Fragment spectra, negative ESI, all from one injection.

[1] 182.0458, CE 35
138.055 : 100.0 <C7H8NO2- loss of CO2> / 139.059 : 4.0
ID: Likely formula C8H9NO4 ([M-H]-, ion C8H8NO4-).
Possible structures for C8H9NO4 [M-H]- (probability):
  Dihydroxyphenylglycine, NC(C(=O)O)c1cc(O)cc(O)c1: 11%
  other: 89%

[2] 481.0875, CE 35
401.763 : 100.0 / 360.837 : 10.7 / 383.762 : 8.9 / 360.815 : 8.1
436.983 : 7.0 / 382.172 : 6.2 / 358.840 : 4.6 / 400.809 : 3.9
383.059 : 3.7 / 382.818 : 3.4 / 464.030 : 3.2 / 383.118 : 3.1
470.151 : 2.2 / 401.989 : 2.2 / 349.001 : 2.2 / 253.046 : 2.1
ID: Reads as inorganic or metal-containing ion.

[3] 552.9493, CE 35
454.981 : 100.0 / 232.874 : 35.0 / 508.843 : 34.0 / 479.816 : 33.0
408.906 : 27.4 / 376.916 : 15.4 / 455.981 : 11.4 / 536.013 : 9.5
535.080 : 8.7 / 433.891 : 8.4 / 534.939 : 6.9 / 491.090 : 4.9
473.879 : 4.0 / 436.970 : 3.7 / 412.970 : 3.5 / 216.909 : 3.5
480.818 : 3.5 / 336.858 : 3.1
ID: Reads as inorganic or metal-containing ion.
